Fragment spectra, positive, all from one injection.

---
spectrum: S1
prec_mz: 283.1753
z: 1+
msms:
  89.0599: 999  # C4H9O2+ (*CCOCCO)
  133.0860: 484  # C6H13O3+ (*CCOCCOCCO)
  177.1132: 75  # C8H17O4+ (*CCOCCOCCOCCO)
  265.1197: 96
  266.0999: 51
  283.1717: 455
Interpretation: Likely Hexaethylene glycol, OCCOCCOCCOCCOCCOCCO (C12H26O7, [M+H]+). RT 80 s.
Chance of each structure for C12H26O7 [M+H]+: 82% Hexaethylene glycol, OCCOCCOCCOCCOCCOCCO | 18% none of these

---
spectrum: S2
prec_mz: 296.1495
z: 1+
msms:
  85.0285: 41  # C4H5O2+
  86.0602: 118  # C4H8NO+
  87.0441: 29  # C4H7O2+
  95.0492: 26  # C6H7O+
  97.0284: 76  # C5H5O2+
  99.0441: 41  # C5H7O2+
  103.0391: 32  # C4H7O3+
  105.0699: 25  # C8H9+
  109.0284: 30  # C6H5O2+
  111.0440: 33  # C6H7O2+
  113.0597: 23  # C6H9O2+
  117.0546: 27  # C5H9O3+
  127.0391: 78  # C6H7O3+
  139.0391: 32  # C7H7O3+
  139.0756: 25  # C8H11O2+
  141.0545: 35  # C7H9O3+
  149.0965: 39  # C10H13O+
  165.0910: 54  # C10H13O2+
  169.0494: 28  # C8H9O4+
  181.0684: 99
  187.0599: 35  # C8H11O5+
  191.1066: 26  # C12H15O2+
  192.1020: 36  # C11H14NO2+
  208.1335: 42  # C12H18NO2+
  232.0971: 24  # C13H14NO3+
  232.1342: 30  # C14H18NO2+
  238.1073: 43  # C12H16NO4+
  250.1440: 97  # C14H20NO3+
  251.1032: 33
  251.1387: 32
  278.1036: 74
  278.1423: 32
  278.1760: 43
  279.1018: 54
  279.1323: 61
  296.1499: 999  # precursor
Interpretation: Likely formula C15H21NO5 ([M+H]+, ion C15H22NO5+). RT 82 s.

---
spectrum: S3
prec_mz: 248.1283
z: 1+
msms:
  83.0493: 17  # C5H7O+
  95.0491: 10  # C6H7O+
  99.0443: 8  # C5H7O2+
  111.0441: 16  # C6H7O2+
  114.0552: 8  # C5H8NO2+
  125.0597: 9  # C7H9O2+
  126.0550: 10  # C6H8NO2+
  127.0386: 7  # C6H7O3+
  128.0706: 11  # C6H10NO2+
  135.0806: 8  # C9H11O+
  138.0553: 9  # C7H8NO2+
  139.0388: 9  # C7H7O3+
  139.0756: 9  # C8H11O2+
  141.0544: 13  # C7H9O3+
  155.0701: 11  # C8H11O3+
  156.0656: 24  # C7H10NO3+
  160.0758: 11  # C10H10NO+
  162.0547: 8  # C9H8NO2+
  167.0703: 11  # C9H11O3+
  170.0814: 13  # C8H12NO3+
  180.1020: 14  # C10H14NO2+
  195.0663: 9
  195.1010: 12  # C11H15O3+
  198.0765: 11
  202.0863: 16  # C12H12NO2+
  202.1223: 17  # C13H16NO+
  204.1383: 9  # C13H18NO+
  213.0754: 12
  213.1117: 10
  216.0867: 12
  216.1225: 8
  230.0809: 26
  230.1189: 34
  230.1542: 15
  232.1245: 9
  248.1284: 999  # precursor
Interpretation: Composition C14H18NO3+; not identified further. RT 83 s.

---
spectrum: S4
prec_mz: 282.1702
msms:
  83.0492: 15  # C5H7O+
  85.0284: 15  # C4H5O2+
  87.0441: 11  # C4H7O2+
  88.0758: 16  # C4H10NO+
  95.0492: 13  # C6H7O+
  97.0285: 16  # C5H5O2+
  103.0390: 16  # C4H7O3+
  110.0602: 12  # C6H8NO+
  111.0442: 28  # C6H7O2+
  127.0391: 16  # C6H7O3+
  139.0388: 11  # C7H7O3+
  141.0545: 16  # C7H9O3+
  150.0777: 16
  151.0752: 13  # C9H11O2+
  169.0497: 24  # C8H9O4+
  176.1069: 13  # C11H14NO+
  180.1385: 12  # C11H18NO+
  197.0446: 39
  197.0811: 18  # C10H13O4+
  204.1024: 18  # C12H14NO2+
  215.0551: 44
  215.0912: 12
  218.1181: 11  # C13H16NO2+
  222.1493: 20  # C13H20NO2+
  224.0923: 12  # C11H14NO4+
  229.0714: 28
  236.0918: 14
  236.1286: 27  # C13H18NO3+
  237.0869: 19
  237.1244: 25
  246.1315: 15
  264.0849: 34
  264.1201: 45
  264.1606: 22  # C15H22NO3+
  265.1175: 36
  282.1705: 999  # precursor
Interpretation: Tentative composition C15H24NO4+. RT 85 s.

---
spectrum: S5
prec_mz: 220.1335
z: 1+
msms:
  82.0655: 14  # C5H8N+
  83.0494: 31  # C5H7O+
  84.0446: 31  # C4H6NO+
  86.0601: 13  # C4H8NO+
  90.0550: 13  # C3H8NO2+
  96.0443: 11  # C5H6NO+
  97.0283: 8  # C5H5O2+
  97.0648: 10  # C6H9O+
  98.0600: 10  # C5H8NO+
  99.0442: 12  # C5H7O2+
  100.0755: 10  # C5H10NO+
  110.0601: 29  # C6H8NO+
  111.0442: 88  # C6H7O2+
  112.0757: 36  # C6H10NO+
  113.0599: 16  # C6H9O2+
  114.0553: 11  # C5H8NO2+
  118.0864: 12  # C5H12NO2+
  125.0600: 11  # C7H9O2+
  126.0550: 57  # C6H8NO2+
  128.0707: 117  # C6H10NO2+
  129.0547: 9
  138.0553: 12  # C7H8NO2+
  142.0863: 11  # C7H12NO2+
  146.0811: 11
  152.0708: 23  # C8H10NO2+
  156.0653: 8
  156.1021: 11  # C8H14NO2+
  170.0813: 157
  174.1277: 24  # C12H16N+
  175.0876: 13
  188.0921: 42
  202.0850: 11
  202.1060: 9
  202.1230: 35  # C13H16NO+
  205.1590: 26
  220.1333: 999  # precursor
Interpretation: Likely formula C13H17NO2 ([M+H]+, ion C13H18NO2+). RT 89 s.

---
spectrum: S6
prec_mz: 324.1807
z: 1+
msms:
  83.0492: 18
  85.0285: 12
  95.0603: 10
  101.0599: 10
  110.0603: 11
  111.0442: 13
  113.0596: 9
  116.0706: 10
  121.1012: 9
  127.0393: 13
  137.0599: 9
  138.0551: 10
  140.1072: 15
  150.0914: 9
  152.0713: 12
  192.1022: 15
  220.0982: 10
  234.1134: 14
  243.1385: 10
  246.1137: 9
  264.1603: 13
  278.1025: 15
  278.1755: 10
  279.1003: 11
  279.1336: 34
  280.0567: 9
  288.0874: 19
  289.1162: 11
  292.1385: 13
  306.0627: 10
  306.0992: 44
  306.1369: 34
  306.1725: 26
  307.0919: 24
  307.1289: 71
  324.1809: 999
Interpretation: Tentative composition C17H26NO5+. A better scan would help confirm this. RT 91 s.

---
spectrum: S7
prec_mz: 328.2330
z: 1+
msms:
  75.0443: 91  # C3H7O2+
  81.0337: 76  # C5H5O+
  83.0494: 94  # C5H7O+
  85.0285: 319  # C4H5O2+
  87.0443: 329  # C4H7O2+
  89.0598: 922  # C4H9O2+
  97.0285: 255  # C5H5O2+
  99.0440: 149  # C5H7O2+
  111.0440: 135  # C6H7O2+
  115.0392: 157  # C5H7O3+
  117.0547: 129  # C5H9O3+
  127.0395: 217  # C6H7O3+
  129.0547: 119  # C6H9O3+
  133.0860: 786  # C6H13O3+
  141.0547: 77  # C7H9O3+
  147.0653: 99  # C6H11O4+
  151.0964: 108  # C6H15O4+
  169.0499: 160
  177.1123: 164  # C8H17O4+
  211.0597: 75
  220.0970: 98
  225.0766: 113
  247.0970: 105
  248.0916: 75
  264.0877: 106
  264.1250: 82
  265.1177: 99
  275.0924: 80
  283.1303: 151
  283.1754: 999  # C12H27O7+
  292.0829: 104
  293.1066: 209
  310.0921: 261
  310.1303: 218
  311.0820: 110
  311.1222: 457
Interpretation: Tentatively CCOCCOCCOCCOCCOCCOCCO (C14H30O7, [M+NH4]+). Class: Organooxygen compounds. A better scan would help confirm this. RT 91 s.
Chance of each structure for C14H30O7 [M+NH4]+: 57% CCOCCOCCOCCOCCOCCOCCO | 43% none of these

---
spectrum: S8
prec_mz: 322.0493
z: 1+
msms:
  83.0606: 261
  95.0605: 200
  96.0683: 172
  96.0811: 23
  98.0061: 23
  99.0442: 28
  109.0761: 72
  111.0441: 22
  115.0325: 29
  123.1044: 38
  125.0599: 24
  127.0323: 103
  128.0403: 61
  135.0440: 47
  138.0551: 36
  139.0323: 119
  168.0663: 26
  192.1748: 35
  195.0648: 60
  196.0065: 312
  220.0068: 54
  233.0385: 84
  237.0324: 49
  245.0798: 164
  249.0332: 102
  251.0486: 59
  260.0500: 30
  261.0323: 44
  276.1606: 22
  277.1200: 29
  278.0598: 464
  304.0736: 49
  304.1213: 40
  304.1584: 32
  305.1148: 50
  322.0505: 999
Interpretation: Ranked ion formulas (unconfirmed): C13H12N3O5S+, score 0.85. Top candidate: [M+H]+ of C13H11N3O5S. Under C13H12N3O5S+: assigned ions: 278.0598 C12H12N3O3S+, 261.0323 C12H9N2O3S+, 260.0500 C12H10N3O2S+, 251.0486 C11H11N2O3S+, 249.0332 C11H9N2O3S+, 237.0324 C10H9N2O3S+, 233.0385 C11H9N2O2S+, 220.0068 C10H6NO3S+, 196.0065 C8H6NO3S+, 195.0648 C10H11O4+, 139.0323 C6H7N2S+, 138.0551 C7H8NO2+, 135.0440 C8H7O2+, 127.0323 C5H7N2S+, 125.0599 C7H9O2+, 115.0325 C4H7N2S+, 111.0441 C6H7O2+, 99.0442 C5H7O2+, 98.0061 C4H4NS+, 95.0605 C5H7N2+, 83.0606 C4H7N2+. Losses from the precursor: CO2 to 278.0598. RT 97 s.

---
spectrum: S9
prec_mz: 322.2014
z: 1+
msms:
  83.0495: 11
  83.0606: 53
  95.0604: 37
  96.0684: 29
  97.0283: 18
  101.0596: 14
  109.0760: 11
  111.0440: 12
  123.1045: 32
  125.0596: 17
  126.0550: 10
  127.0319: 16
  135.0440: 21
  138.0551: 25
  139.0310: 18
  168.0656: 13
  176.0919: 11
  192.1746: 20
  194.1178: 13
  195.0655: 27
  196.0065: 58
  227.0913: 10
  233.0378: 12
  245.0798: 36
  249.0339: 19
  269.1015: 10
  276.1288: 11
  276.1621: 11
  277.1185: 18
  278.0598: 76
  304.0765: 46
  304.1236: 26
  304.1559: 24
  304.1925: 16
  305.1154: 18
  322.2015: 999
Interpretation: Tentative composition C18H28NO4+. A better scan would help confirm this. RT 100 s.

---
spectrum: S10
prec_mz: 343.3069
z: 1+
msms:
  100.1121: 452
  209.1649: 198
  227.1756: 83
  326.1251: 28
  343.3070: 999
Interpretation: Ranked ion formulas (unconfirmed): C18H39N4O2+, score 0.87. Top candidate: [M+H]+ of C18H38N4O2. Under C18H39N4O2+: main product ions: 227.1756 C12H23N2O2+, 100.1121 C6H14N+. RT 102 s.

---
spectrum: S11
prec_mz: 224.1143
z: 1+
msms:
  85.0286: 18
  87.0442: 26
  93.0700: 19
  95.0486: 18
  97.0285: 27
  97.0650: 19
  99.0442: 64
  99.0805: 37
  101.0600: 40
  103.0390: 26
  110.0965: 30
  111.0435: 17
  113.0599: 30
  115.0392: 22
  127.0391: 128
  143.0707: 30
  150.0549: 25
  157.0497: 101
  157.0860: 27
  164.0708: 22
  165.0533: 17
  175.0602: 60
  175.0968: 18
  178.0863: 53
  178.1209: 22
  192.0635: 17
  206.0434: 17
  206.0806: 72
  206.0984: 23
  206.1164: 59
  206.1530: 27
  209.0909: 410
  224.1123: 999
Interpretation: Fragments with one fitting formula: 157.0860 C8H13O3+, 150.0549 C8H8NO2+, 103.0390 C4H7O3+, 101.0600 C5H9O2+, 99.0805 C6H11O+, 87.0442 C4H7O2+. RT 103 s.

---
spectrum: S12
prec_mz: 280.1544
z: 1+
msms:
  95.0491: 9  # C6H7O+
  111.0441: 22  # C6H7O2+
  125.0600: 9  # C7H9O2+
  126.0550: 10  # C6H8NO2+
  127.0393: 12  # C6H7O3+
  134.0966: 13  # C9H12N+
  139.0388: 16  # C7H7O3+
  141.0545: 12  # C7H9O3+
  149.0232: 9  # C8H5O3+
  163.0867: 29
  164.0706: 19  # C9H10NO2+
  176.1071: 9  # C11H14NO+
  178.0866: 13  # C10H12NO2+
  182.1176: 24  # C10H16NO2+
  192.1019: 9  # C11H14NO2+
  199.0602: 9
  202.0866: 10  # C12H12NO2+
  206.0817: 11  # C11H12NO3+
  216.1022: 10  # C13H14NO2+
  220.0978: 10  # C12H14NO3+
  220.1329: 18  # C13H18NO2+
  221.0922: 10
  227.0913: 10
  234.1109: 16
  234.1492: 25  # C14H20NO2+
  235.1076: 16
  244.0971: 11
  248.0905: 24
  248.1293: 10  # C14H18NO3+
  262.0727: 12
  262.1045: 45
  262.1455: 38
  262.1809: 14
  263.1040: 15
  263.1377: 9
  280.1548: 999  # precursor
Interpretation: Tentative composition C15H22NO4+. RT 103 s.

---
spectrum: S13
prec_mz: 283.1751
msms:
  89.0599: 999  # C4H9O2+ (*CCOCCO)
  133.0860: 468  # C6H13O3+ (*CCOCCOCCO)
  177.1124: 87  # C8H17O4+ (*CCOCCOCCOCCO)
  265.1195: 115
  266.1037: 56
Interpretation: Likely Hexaethylene glycol, OCCOCCOCCOCCOCCOCCO (C12H26O7, [M+H]+). Class: Organooxygen compounds. RT 104 s.
Chance of each structure for C12H26O7 [M+H]+: 83% Hexaethylene glycol, OCCOCCOCCOCCOCCOCCO | 17% none of these

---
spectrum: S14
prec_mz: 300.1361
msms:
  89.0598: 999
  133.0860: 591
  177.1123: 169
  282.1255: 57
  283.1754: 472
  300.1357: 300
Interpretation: Fragments with one fitting formula: 133.0860 C6H13O3+, 89.0598 C4H9O2+. Commonly read as 133.0860 (polyethylene glycol unit), 89.0598 (polyethylene glycol unit), though other structures fit. RT 105 s.

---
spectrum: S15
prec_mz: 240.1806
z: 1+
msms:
  89.0598: 498  # C4H9O2+
  107.0703: 41  # C4H11O3+ (*OCCOCCO)
  133.0860: 310
  151.0966: 52  # C6H15O4+ (*OCCOCCOCCO)
  177.1122: 65  # C8H17O4+
  195.1228: 999  # C8H19O5+
Interpretation: Likely 3,6,9,12-Tetraoxatetradecan-1-ol, CCOCCOCCOCCOCCO (C10H22O5, [M+NH4]+). RT 105 s.
Chance of each structure for C10H22O5 [M+NH4]+: 73% 3,6,9,12-Tetraoxatetradecan-1-ol, CCOCCOCCOCCOCCO | 27% none of these

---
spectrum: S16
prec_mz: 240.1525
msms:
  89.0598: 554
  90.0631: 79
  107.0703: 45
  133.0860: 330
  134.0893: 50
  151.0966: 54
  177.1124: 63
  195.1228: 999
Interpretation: Likely pentaethylene glycol, OCCOCCOCCOCCOCCO (C10H22O6, [M+H]+). Class: Organooxygen compounds. The selected precursor is its M+1 isotope peak. RT 108 s.

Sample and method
Source given for the study: Ocean Environmental Samples
Instrument: Q Exactive
Method: Q Exactive
Study: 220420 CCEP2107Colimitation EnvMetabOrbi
